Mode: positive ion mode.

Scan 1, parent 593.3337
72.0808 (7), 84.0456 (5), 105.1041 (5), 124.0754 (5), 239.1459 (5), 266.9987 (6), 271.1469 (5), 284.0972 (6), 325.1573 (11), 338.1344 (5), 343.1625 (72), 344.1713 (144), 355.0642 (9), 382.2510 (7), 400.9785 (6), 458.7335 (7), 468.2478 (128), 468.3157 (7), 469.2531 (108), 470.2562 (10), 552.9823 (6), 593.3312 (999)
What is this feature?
Likely formula C33H44N4O6 ([M+H]+, ion C33H45N4O6+). Class: Tetrapyrroles and derivatives. Estimated probability 0.72. Retention 28.5 min.
Fragment ions: 593.3312 = precursor | 468.2478 = C26H34N3O5+ | 382.2510 = C28H32N+ | 344.1713 = C19H24N2O4+• | 325.1573 = C24H21O+ | 72.0808 = C4H10N+
Ranked candidates for C33H44N4O6 [M+H]+: CCC1=C(C)C(Cc2[nH]c(C=C3N=C(CC4NC(=O)C(C)C4CC)C(C)=C3CCC(=O)O)c(CCC(=O)O)c2C)NC1=O (in silico): 0.19 | something else: 0.81

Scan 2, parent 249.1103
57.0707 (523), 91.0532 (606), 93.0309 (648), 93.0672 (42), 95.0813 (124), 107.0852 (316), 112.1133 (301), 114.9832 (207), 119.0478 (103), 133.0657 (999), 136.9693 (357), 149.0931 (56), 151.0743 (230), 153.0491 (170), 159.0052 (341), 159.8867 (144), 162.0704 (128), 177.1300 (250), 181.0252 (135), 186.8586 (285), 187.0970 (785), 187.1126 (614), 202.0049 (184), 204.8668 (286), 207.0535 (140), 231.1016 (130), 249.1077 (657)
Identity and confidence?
Small ions: 107.0852 C8H11+, 91.0532 C7H7+. Commonly read as 91.0532 (benzyl or tropylium), though other structures fit. Formula: undetermined. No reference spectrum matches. Retention 28.5 min.

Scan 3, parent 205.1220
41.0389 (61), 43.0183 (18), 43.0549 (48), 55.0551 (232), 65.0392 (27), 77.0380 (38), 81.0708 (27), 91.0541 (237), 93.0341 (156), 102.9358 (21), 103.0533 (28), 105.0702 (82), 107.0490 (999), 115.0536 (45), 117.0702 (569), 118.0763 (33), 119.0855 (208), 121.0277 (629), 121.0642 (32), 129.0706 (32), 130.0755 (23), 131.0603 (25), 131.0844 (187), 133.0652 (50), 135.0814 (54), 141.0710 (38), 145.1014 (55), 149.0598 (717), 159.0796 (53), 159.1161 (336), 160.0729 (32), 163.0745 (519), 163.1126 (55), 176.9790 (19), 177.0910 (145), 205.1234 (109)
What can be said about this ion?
Likely formula C13H16O2 ([M+H]+, ion C13H17O2+). Estimated probability 0.73. Retention 28.6 min.
Fragment ions: 205.1234 = precursor | 177.0910 = C11H13O2+ loss of C2H4 | 163.0745 = C10H11O2+ loss of C3H6 | 159.1161 = C12H15+ loss of CH2O2 | 159.0796 = C11H11O+ loss of C2H6O | 149.0598 = C9H9O2+ loss of C4H8 | 145.1014 = C11H13+ loss of C2H4O2 | 133.0652 = C9H9O+ loss of C4H8O | 131.0844 = C10H11+ loss of C3H6O2 | 121.0277 = C7H5O2+ loss of C6H12 | 119.0855 = C9H11+ loss of C4H6O2 | 117.0702 = C9H9+ loss of C4H8O2 | 115.0536 = C9H7+ loss of C4H10O2 | 107.0490 = C7H7O+ loss of C6H10O | 105.0702 = C8H9+ | 93.0341 = C6H5O+ | 91.0541 = C7H7+ | 43.0549 = C3H7+ | 41.0389 = C3H5+

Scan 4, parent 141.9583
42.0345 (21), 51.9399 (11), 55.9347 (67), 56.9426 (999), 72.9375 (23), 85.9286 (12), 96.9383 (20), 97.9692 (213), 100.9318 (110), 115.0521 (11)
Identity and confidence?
Reads as inorganic or metal-containing ion. Estimated probability 0.80. Retention 28.6 min.

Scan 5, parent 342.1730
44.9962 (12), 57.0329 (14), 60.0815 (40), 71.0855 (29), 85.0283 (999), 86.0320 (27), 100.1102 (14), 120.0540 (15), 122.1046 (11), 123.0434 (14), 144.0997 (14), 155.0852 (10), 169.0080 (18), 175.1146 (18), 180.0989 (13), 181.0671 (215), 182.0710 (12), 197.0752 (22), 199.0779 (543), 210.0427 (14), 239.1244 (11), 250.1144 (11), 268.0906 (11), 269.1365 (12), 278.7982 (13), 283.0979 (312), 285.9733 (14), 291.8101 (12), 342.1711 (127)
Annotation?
Neutral losses: C3H9N to 283.0979. Ranked ion formulas (unconfirmed): C17H28NO4S+ 0.70. If right, neutral C17H27NO4S, [M+H]+. Under C17H28NO4S+: fragment formulas: 283.0979 C14H19O4S+, 199.0779 C10H15O2S+, 181.0671 C10H13OS+, 85.0283 C4H5O2+. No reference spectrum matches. Retention 28.9 min.

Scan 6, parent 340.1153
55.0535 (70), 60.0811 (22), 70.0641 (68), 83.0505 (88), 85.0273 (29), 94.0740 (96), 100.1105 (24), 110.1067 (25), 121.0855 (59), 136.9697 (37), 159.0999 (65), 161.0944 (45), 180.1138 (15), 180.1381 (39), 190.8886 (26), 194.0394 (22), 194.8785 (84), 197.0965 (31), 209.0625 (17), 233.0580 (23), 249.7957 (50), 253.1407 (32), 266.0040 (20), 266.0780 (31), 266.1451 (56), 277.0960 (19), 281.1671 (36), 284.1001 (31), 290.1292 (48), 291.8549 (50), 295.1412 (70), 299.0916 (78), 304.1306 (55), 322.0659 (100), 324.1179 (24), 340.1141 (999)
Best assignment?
Small ions: 121.0855 C5H13O3+, 60.0811 C3H10N+, 55.0535 C4H7+. Formula: undetermined. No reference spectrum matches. Retention 29.0 min.

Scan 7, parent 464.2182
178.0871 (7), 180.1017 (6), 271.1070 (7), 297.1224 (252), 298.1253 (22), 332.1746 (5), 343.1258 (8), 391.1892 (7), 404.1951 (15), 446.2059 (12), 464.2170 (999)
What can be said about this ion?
Likely formula C26H29N3O5 ([M+H]+, ion C26H30N3O5+). Class: Tetrapyrroles and derivatives. Estimated probability 0.83. Retention 29.1 min.
Fragment ions: 464.2170 = precursor | 446.2059 = C26H28N3O4+ loss of H2O | 404.1951 = C24H26N3O3+ loss of C2H4O2 | 297.1224 = C17H17N2O3+

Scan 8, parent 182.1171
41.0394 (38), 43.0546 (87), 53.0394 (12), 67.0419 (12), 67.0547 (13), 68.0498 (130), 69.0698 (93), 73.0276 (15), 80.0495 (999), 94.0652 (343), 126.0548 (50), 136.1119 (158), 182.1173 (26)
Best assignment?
[M+H]+ of C10H15NO2; best candidate, uncertain: 4-methyl-2-(1h-pyrrol-1-yl)pentanoic acid, CC(C)CC(C(=O)O)n1cccc1. Class: Carboxylic acids and derivatives. Estimated probability 0.70. Retention 29.1 min.
Fragment ions: 182.1173 = precursor | 136.1119 = C9H14N+ loss of CH2O2 | 126.0548 = C6H8NO2+ loss of C4H8 | 94.0652 = C6H8N+ loss of C4H8O2 | 80.0495 = C5H6N+ | 69.0698 = C5H9+ | 68.0498 = C4H6N+ | 43.0546 = C3H7+
Ranked candidates for C10H15NO2 [M+H]+: 4-methyl-2-(1h-pyrrol-1-yl)pentanoic acid, CC(C)CC(C(=O)O)n1cccc1: 0.70 | 3-methyl-2-(pyrrol-1-ylmethyl)butanoic acid, CC(C)C(Cn1cccc1)C(=O)O: 0.03 | something else: 0.27

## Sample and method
Sample origin: Homo sapiens
Instrument: 6545 Q-TOF LC/MS
Study: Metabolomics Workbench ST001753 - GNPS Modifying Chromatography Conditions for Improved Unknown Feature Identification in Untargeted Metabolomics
Tags: GNPS
